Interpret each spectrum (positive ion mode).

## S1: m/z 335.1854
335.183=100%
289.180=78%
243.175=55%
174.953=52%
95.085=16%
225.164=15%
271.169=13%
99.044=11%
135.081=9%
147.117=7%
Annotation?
Mass differences fit CH2O2 to 289.180, CH2O2 + H2O to 271.169. Fragments with one fitting formula: 147.117 C11H15+, 135.081 C9H11O+, 99.044 C5H7O2+, 95.085 C7H11+. Retention 7.8 min.

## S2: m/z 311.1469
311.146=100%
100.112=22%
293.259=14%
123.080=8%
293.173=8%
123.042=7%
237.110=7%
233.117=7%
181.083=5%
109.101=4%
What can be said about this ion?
Tentative composition C14H24NaO6+. This ion alone may not settle the call. (p = 0.67). Retention 7.1 min.
Assigned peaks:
- m/z 311.146 C14H24NaO6+ precursor
- m/z 237.110 C11H18NaO4+ loss of C3H6O2
- m/z 233.117 C14H17O3+ loss of H7NaO3
- m/z 181.083 C8H14NaO3+ loss of C6H10O3
- m/z 123.080 C8H11O+ loss of C6H13NaO5
- m/z 123.042 C5H8NaO2+ loss of C9H16O4
- m/z 109.101 C8H13+

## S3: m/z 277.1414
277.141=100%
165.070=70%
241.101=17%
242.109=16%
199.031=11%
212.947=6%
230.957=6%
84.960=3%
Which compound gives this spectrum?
Composition C14H22NaO4+; not identified further. This scan alone may not settle the call. Retention 7.0 min.

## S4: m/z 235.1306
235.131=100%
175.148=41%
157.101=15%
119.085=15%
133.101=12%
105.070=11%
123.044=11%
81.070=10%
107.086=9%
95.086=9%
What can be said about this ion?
Tentative composition C12H20NaO3+. (p = 0.78). Retention 6.9 min.
Assigned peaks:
- m/z 235.131 C12H20NaO3+ precursor
- m/z 157.101 C12H13+ loss of H7NaO3
- m/z 133.101 C10H13+ loss of C2H7NaO3
- m/z 123.044 C7H7O2+ loss of C5H13NaO
- m/z 119.085 C9H11+ loss of C3H9NaO3
- m/z 107.086 C8H11+ loss of C4H9NaO3
- m/z 105.070 C8H9+ loss of C4H11NaO3
- m/z 95.086 C7H11+ loss of C5H9NaO3
- m/z 81.070 C6H9+ loss of C6H11NaO3

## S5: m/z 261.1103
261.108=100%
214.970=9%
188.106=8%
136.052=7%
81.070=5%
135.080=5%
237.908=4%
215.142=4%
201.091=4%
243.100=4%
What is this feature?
Likely formula C13H18O4 ([M+Na]+, ion C13H18NaO4+). This scan alone may not settle the call. (p = 0.70). Retention 7.6 min.
Assigned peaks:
- m/z 261.108 C13H18NaO4+ precursor
- m/z 201.091 C13H13O2+ loss of H5NaO2
- m/z 136.052 C8H8O2+•
- m/z 135.080 C9H11O+ loss of C4H7NaO3
- m/z 81.070 C6H9+ loss of C7H9NaO4

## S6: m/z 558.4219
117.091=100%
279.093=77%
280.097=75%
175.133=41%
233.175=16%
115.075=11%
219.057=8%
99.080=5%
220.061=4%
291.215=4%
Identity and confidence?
[M+NH4]+ of C27H56O10; probably PPG (9), CC(O)COC(C)COC(C)COC(C)COC(C)COC(C)COC(C)COC(C)COC(C)CO or a near isomer. Class: Organooxygen compounds. (p = 0.70). Retention 8.4 min.
Assigned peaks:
- m/z 233.175 C12H25O4+
- m/z 175.133 C9H19O3+
- m/z 117.091 C6H13O2+
- m/z 115.075 C6H11O2+
- m/z 99.080 C6H11O+
Ranked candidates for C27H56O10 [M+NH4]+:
- PPG (9), CC(O)COC(C)COC(C)COC(C)COC(C)COC(C)COC(C)COC(C)COC(C)CO 0.40
- none of these 0.60

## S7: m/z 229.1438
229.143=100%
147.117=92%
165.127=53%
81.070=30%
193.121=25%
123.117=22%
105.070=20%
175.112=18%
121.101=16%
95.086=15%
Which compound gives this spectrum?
A weak lead: FA 12:2;O2, C12H20O4, [M+H]+. (p = 0.53). Retention 7.0 min.
Assigned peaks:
- m/z 229.143 C12H21O4+ precursor
- m/z 175.112 C12H15O+ loss of 3 H2O
- m/z 165.127 C11H17O+ loss of CH2O2 + H2O
- m/z 147.117 C11H15+ loss of CH6O4
- m/z 123.117 C9H15+ loss of C3H6O4
- m/z 121.101 C9H13+ loss of C3H8O4
- m/z 105.070 C8H9+ loss of C4H12O4
- m/z 95.086 C7H11+ loss of C5H10O4
- m/z 81.070 C6H9+ loss of C6H12O4

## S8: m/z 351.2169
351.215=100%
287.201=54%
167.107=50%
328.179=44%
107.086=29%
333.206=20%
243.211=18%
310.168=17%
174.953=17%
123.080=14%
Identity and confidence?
Likely formula C20H30O5 ([M+H]+, ion C20H31O5+). (p = 0.72). Retention 8.8 min.
Assigned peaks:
- m/z 351.215 C20H31O5+ precursor
- m/z 333.206 C20H29O4+ loss of H2O
- m/z 287.201 C19H27O2+ loss of CH2O2 + H2O
- m/z 243.211 C18H27+ loss of C2H4O5
- m/z 167.107 C10H15O2+ loss of C10H16O3
- m/z 123.080 C8H11O+
- m/z 107.086 C8H11+

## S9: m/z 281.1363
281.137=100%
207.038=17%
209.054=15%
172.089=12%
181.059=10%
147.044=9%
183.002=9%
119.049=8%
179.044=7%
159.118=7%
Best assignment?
Tentative composition C13H22NaO5+. This ion alone may not settle the call. (p = 0.86). Retention 7.2 min.
Assigned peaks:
- m/z 281.137 C13H22NaO5+ precursor
- m/z 172.089 C12H12O+•
- m/z 159.118 C12H15+ loss of CH7NaO5
- m/z 147.044 C9H7O2+ loss of C4H15NaO3
- m/z 119.049 C8H7O+ loss of C5H15NaO4

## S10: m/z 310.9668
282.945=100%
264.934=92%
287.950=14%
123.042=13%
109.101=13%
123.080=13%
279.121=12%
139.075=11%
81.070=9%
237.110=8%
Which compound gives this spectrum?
Likely inorganic or metal-containing ion. This scan alone may not settle the call. (p = 0.78). Retention 7.5 min.

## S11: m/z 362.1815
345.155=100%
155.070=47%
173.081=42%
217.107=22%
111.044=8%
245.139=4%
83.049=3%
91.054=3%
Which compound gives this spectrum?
[M+NH4]+ of C16H24O8; best candidate, uncertain: 1,4,11,14-tetraoxacycloicosane-5,10,15,20-tetrone, O=C1CCCCC(=O)OCCOC(=O)CCCCC(=O)OCCO1. Class: Carboxylic acids and derivatives. (p = 0.54). Retention 7.6 min.
Assigned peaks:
- m/z 345.155 C16H25O8+ loss of NH3
- m/z 245.139 C12H21O5+ loss of C4H7NO3
- m/z 217.107 C10H17O5+ loss of C6H11NO3
- m/z 173.081 C8H13O4+ loss of C8H15NO4
- m/z 155.070 C8H11O3+
- m/z 111.044 C6H7O2+
Ranked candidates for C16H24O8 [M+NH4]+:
- 1,4,11,14-tetraoxacycloicosane-5,10,15,20-tetrone, O=C1CCCCC(=O)OCCOC(=O)CCCCC(=O)OCCO1 0.54
- 1,6,11,16-tetraoxacycloicosane-2,5,12,15-tetrone, O=C1CCC(=O)OCCCCOC(=O)CCC(=O)OCCCCO1 0.03
- none of these 0.43

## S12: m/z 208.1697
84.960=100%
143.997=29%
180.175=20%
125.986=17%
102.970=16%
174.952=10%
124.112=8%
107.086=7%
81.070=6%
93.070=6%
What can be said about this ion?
Tentative composition C13H22NO+. Much of the strong signal is not assigned to this ion. Retention 7.4 min.

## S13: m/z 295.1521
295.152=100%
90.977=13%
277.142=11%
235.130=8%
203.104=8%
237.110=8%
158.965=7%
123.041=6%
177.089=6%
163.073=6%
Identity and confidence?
Likely formula C14H24O5 ([M+Na]+, ion C14H24NaO5+). This ion alone may not settle the call. (p = 0.81). Retention 6.5 min.
Assigned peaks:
- m/z 295.152 C14H24NaO5+ precursor
- m/z 277.142 C14H22NaO4+ loss of H2O
- m/z 237.110 C11H18NaO4+ loss of C3H6O
- m/z 235.130 C12H20NaO3+ loss of C2H4O2
- m/z 203.104 C11H16NaO2+ loss of C3H8O3
- m/z 177.089 C9H14NaO2+ loss of C5H10O3
- m/z 163.073 C8H12NaO2+ loss of C6H12O3
- m/z 123.041 C5H8NaO2+ loss of C9H16O3

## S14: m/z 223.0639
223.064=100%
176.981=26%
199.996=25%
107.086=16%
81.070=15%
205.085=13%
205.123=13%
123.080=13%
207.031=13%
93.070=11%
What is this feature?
Fragments with one fitting formula: 107.086 C8H11+, 93.070 C7H9+, 81.070 C6H9+. Retention 8.2 min.

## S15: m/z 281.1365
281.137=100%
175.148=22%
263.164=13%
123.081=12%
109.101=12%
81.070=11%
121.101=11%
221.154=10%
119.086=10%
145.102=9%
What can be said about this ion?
Tentative composition C13H22NaO5+. This spectrum alone may not be enough to confirm it. (p = 0.56). Retention 7.6 min.
Assigned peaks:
- m/z 281.137 C13H22NaO5+ precursor
- m/z 145.102 C11H13+ loss of C2H9NaO5
- m/z 123.081 C8H11O+ loss of C5H11NaO4
- m/z 121.101 C9H13+ loss of C4H9NaO5
- m/z 119.086 C9H11+ loss of C4H11NaO5
- m/z 109.101 C8H13+ loss of C5H9NaO5
- m/z 81.070 C6H9+

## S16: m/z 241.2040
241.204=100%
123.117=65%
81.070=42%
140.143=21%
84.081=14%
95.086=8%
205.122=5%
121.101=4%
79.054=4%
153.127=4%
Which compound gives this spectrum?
Fragments with one fitting formula: 140.143 C9H18N+, 84.081 C5H10N+. Possible markers: 84.081 (lysine or pipecolate immonium). Retention 6.3 min.

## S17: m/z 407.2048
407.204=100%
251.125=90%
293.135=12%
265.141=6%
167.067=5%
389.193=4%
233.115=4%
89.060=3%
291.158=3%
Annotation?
Likely formula C20H32O7 ([M+Na]+, ion C20H32NaO7+). This scan alone may not settle the call. (p = 0.83). Retention 6.5 min.
Assigned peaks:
- m/z 407.204 C20H32NaO7+ precursor
- m/z 389.193 C20H30NaO6+ loss of H2O
- m/z 293.135 C14H22NaO5+ loss of C6H10O2
- m/z 265.141 C13H22NaO4+ loss of C7H10O3
- m/z 251.125 C12H20NaO4+ loss of C8H12O3
- m/z 233.115 C12H18NaO3+ loss of C8H14O4
- m/z 167.067 C7H12NaO3+

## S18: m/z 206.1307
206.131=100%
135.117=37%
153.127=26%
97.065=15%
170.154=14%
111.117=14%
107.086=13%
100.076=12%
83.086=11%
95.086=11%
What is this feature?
Tentative composition C10H21ClNO+. (p = 0.80). Retention 8.6 min.
Assigned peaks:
- m/z 206.131 C10H21ClNO+ precursor
- m/z 170.154 C10H20NO+ loss of HCl
- m/z 111.117 C8H15+ loss of C2H6ClNO
- m/z 107.086 C8H11+ loss of C2H10ClNO
- m/z 100.076 C5H10NO+ loss of C5H11Cl
- m/z 97.065 C6H9O+ loss of C4H12ClN
- m/z 95.086 C7H11+ loss of C3H10ClNO
- m/z 83.086 C6H11+ loss of C4H10ClNO

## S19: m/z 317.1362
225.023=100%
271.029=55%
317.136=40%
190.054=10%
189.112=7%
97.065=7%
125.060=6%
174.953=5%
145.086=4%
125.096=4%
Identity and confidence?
Composition C16H22NaO5+; not identified further. This scan alone may not settle the call. Much of the strong signal is not assigned to this ion. Retention 9.2 min.

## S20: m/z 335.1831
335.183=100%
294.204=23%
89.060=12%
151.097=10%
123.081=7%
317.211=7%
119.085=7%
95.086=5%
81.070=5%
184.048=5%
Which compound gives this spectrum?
Tentative composition C17H28NaO5+. (p = 0.73). Retention 8.8 min.
Assigned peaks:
- m/z 335.183 C17H28NaO5+ precursor
- m/z 151.097 C6H15O4+ loss of C11H13NaO
- m/z 123.081 C8H11O+
- m/z 119.085 C9H11+
- m/z 95.086 C7H11+
- m/z 81.070 C6H9+

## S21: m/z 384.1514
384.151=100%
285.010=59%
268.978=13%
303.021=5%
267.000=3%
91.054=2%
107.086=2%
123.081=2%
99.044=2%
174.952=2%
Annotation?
Likely siloxane background ion. (p = 0.95). Retention 8.4 min.

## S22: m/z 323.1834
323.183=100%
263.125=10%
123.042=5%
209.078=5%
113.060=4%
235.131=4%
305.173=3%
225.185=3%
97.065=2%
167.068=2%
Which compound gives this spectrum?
Tentative composition C16H28NaO5+. (p = 0.69). Retention 6.3 min.
Assigned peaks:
- m/z 323.183 C16H28NaO5+ precursor
- m/z 305.173 C16H26NaO4+ loss of H2O
- m/z 263.125 C13H20NaO4+ loss of C3H8O
- m/z 235.131 C12H20NaO3+ loss of C4H8O2
- m/z 225.185 C14H25O2+ loss of C2H3NaO3
- m/z 209.078 C9H14NaO4+ loss of C7H14O
- m/z 167.068 C7H12NaO3+ loss of C9H16O2
- m/z 123.042 C5H8NaO2+
- m/z 113.060 C6H9O2+
- m/z 97.065 C6H9O+

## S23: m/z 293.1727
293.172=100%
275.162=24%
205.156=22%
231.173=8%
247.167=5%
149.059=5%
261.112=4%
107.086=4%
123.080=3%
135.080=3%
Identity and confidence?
Likely formula C15H26O4 ([M+Na]+, ion C15H26NaO4+). (p = 0.77). Retention 7.7 min.
Assigned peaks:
- m/z 293.172 C15H26NaO4+ precursor
- m/z 275.162 C15H24NaO3+ loss of H2O
- m/z 247.167 C14H24NaO2+ loss of CH2O2
- m/z 231.173 C14H24NaO+ loss of CH2O3
- m/z 205.156 C12H22NaO+ loss of C3H4O3
- m/z 149.059 C9H9O2+ loss of C6H17NaO2
- m/z 135.080 C9H11O+ loss of C6H15NaO3
- m/z 123.080 C8H11O+ loss of C7H15NaO3
- m/z 107.086 C8H11+ loss of C7H15NaO4

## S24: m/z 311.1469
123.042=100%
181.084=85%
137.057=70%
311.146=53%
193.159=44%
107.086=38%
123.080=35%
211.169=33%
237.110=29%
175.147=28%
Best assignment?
Tentative composition C14H24NaO6+. (p = 0.60). Retention 6.7 min.
Assigned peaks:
- m/z 311.146 C14H24NaO6+ precursor
- m/z 237.110 C11H18NaO4+ loss of C3H6O2
- m/z 193.159 C13H21O+ loss of CH3NaO5
- m/z 181.084 C8H14NaO3+ loss of C6H10O3
- m/z 175.147 C13H19+ loss of CH5NaO6
- m/z 137.057 C6H10NaO2+ loss of C8H14O4
- m/z 123.080 C8H11O+ loss of C6H13NaO5
- m/z 123.042 C5H8NaO2+ loss of C9H16O4
- m/z 107.086 C8H11+

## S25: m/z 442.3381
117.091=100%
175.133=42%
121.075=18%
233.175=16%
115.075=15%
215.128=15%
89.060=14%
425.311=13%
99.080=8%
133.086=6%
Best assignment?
Likely PPG (7), CC(O)COC(C)COC(C)COC(C)COC(C)COC(C)COC(C)CO (C21H44O8, [M+NH4]+). Class: Organooxygen compounds. (p = 0.73). Retention 7.1 min.
Assigned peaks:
- m/z 425.311 C21H45O8+ loss of NH3
- m/z 233.175 C12H25O4+
- m/z 215.128 C11H19O4+
- m/z 175.133 C9H19O3+
- m/z 133.086 C6H13O3+
- m/z 117.091 C6H13O2+
- m/z 115.075 C6H11O2+
- m/z 99.080 C6H11O+
- m/z 89.060 C4H9O2+ (piece *COC(C)CO)
Ranked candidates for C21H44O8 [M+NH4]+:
- PPG (7), CC(O)COC(C)COC(C)COC(C)COC(C)COC(C)COC(C)CO 0.73
- CC(O)COCC(C)OCC(C)OCC(C)OCC(C)OCC(C)OCC(C)O 0.04
- none of these 0.23

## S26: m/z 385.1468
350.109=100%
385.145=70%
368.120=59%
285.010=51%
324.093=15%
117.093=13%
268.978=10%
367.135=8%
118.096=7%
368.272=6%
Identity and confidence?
Mass differences fit NH3 to 368.120, H2O + NH3 to 350.109. Retention 6.3 min.

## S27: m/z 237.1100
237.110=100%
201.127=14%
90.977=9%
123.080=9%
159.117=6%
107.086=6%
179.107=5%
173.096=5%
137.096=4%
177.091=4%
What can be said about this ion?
Likely formula C11H18O4 ([M+Na]+, ion C11H18NaO4+). This scan alone may not settle the call. (p = 0.73). Retention 6.0 min.
Assigned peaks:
- m/z 237.110 C11H18NaO4+ precursor
- m/z 179.107 C11H15O2+ loss of H3NaO2
- m/z 177.091 C11H13O2+ loss of H5NaO2
- m/z 137.096 C9H13O+ loss of C2H5NaO3
- m/z 123.080 C8H11O+ loss of C3H7NaO3
- m/z 107.086 C8H11+ loss of C3H7NaO4

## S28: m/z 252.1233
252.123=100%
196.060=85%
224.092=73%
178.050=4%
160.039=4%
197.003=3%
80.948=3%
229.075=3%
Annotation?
Likely CCOC(=O)c1cc(C(=O)OCC)c(C)nc1C (C13H17NO4, [M+H]+). (p = 0.73). Retention 9.0 min.
Assigned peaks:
- m/z 252.123 C13H18NO4+ precursor
- m/z 224.092 C11H14NO4+ loss of C2H4
- m/z 196.060 C9H10NO4+ loss of C4H8
- m/z 178.050 C9H8NO3+ loss of C4H10O
Ranked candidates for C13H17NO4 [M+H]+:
- CCOC(=O)c1cc(C(=O)OCC)c(C)nc1C 0.73
- diethyl 2-ethylpyridine-3,5-dicarboxylate, CCOC(=O)c1cnc(CC)c(C(=O)OCC)c1 0.08
- none of these 0.19

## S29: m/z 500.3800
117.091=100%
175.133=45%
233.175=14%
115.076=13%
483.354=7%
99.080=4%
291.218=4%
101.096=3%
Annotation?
Likely PPG (8), CC(O)COC(C)COC(C)COC(C)COC(C)COC(C)COC(C)COC(C)CO (C24H50O9, [M+NH4]+). Class: Organooxygen compounds. (p = 0.77). Retention 7.8 min.
Assigned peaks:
- m/z 483.354 C24H51O9+ loss of NH3
- m/z 233.175 C12H25O4+
- m/z 175.133 C9H19O3+
- m/z 117.091 C6H13O2+
- m/z 115.076 C6H11O2+
Ranked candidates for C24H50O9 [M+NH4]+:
- PPG (8), CC(O)COC(C)COC(C)COC(C)COC(C)COC(C)COC(C)COC(C)CO 0.77
- OCCCOCCCOCCCOCCCOCCCOCCCOCCCOCCCO 0.05
- CC(O)COC(C)COC(C)COC(C)COCC(C)OCC(C)OCC(C)OCC(C)O 0.04
- none of these 0.14

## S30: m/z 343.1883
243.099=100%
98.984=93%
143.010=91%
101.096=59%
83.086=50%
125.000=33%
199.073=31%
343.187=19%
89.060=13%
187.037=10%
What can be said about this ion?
[M+H]+ of C14H31O7P; best candidate, uncertain: bis(2-butoxyethyl) 2-hydroxyethyl phosphate, CCCCOCCOP(=O)(OCCO)OCCOCCCC. Class: Organic phosphoric acids and derivatives. (p = 0.63). Retention 8.2 min.
Assigned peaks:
- m/z 343.187 C14H32O7P+ precursor
- m/z 243.099 C8H20O6P+ loss of C6H12O
- m/z 199.073 C6H16O5P+ loss of C8H16O2
- m/z 187.037 C4H12O6P+ loss of C10H20O
- m/z 143.010 C2H8O5P+
- m/z 125.000 C2H6O4P+
- m/z 101.096 C6H13O+
- m/z 98.984 H4O4P+
- m/z 89.060 C4H9O2+
- m/z 83.086 C6H11+
Ranked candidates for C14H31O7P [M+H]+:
- bis(2-butoxyethyl) 2-hydroxyethyl phosphate, CCCCOCCOP(=O)(OCCO)OCCOCCCC 0.63
- CCCCOCCOCCOP(=O)(O)OCCOCCCC (in silico) 0.05
- none of these 0.32

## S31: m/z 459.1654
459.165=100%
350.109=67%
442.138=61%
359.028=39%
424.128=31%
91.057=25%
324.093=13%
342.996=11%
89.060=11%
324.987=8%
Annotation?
Mass differences fit NH3 to 442.138, H2O + NH3 to 424.128. Fragments with one fitting formula: 89.060 C4H9O2+. Possible markers: 89.060 (polyethylene glycol unit). Retention 7.7 min.

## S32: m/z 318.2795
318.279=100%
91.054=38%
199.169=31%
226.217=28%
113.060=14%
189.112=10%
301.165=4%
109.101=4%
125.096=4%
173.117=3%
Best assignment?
Tentative composition C21H36NO+. (p = 0.84). Retention 8.0 min.
Assigned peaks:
- m/z 318.279 C21H36NO+ precursor
- m/z 226.217 C14H28NO+ loss of C7H8
- m/z 125.096 C8H13O+ loss of C13H23N
- m/z 109.101 C8H13+
- m/z 91.054 C7H7+

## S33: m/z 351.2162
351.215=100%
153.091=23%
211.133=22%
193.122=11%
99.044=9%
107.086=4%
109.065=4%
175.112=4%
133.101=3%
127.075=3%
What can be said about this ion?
Tentative composition C18H32NaO5+. (p = 0.64). Retention 6.7 min.
Assigned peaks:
- m/z 351.215 C18H32NaO5+ precursor
- m/z 211.133 C12H19O3+ loss of C6H13NaO2
- m/z 193.122 C12H17O2+ loss of C6H15NaO3
- m/z 175.112 C12H15O+ loss of C6H17NaO4
- m/z 153.091 C9H13O2+ loss of C9H19NaO3
- m/z 133.101 C10H13+
- m/z 127.075 C7H11O2+
- m/z 109.065 C7H9O+
- m/z 107.086 C8H11+
- m/z 99.044 C5H7O2+

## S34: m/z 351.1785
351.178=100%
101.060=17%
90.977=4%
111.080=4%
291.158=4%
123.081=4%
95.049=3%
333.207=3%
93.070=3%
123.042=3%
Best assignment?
Tentative composition C17H28NaO6+. (p = 0.58). Retention 7.1 min.
Assigned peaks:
- m/z 351.178 C17H28NaO6+ precursor
- m/z 291.158 C15H24NaO4+ loss of C2H4O2
- m/z 123.081 C8H11O+
- m/z 123.042 C5H8NaO2+
- m/z 111.080 C7H11O+
- m/z 101.060 C5H9O2+
- m/z 95.049 C6H7O+
- m/z 93.070 C7H9+

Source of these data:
MS platform: Q Exactive
Study design: Non-targeted metabolomics of dissolved organic matter extracted from seawater of a Patagonian fjord. Samples were taken at several stations and depths.
This injection: run type: blank
Data set: DOM - Patagonia Fjord
Tags: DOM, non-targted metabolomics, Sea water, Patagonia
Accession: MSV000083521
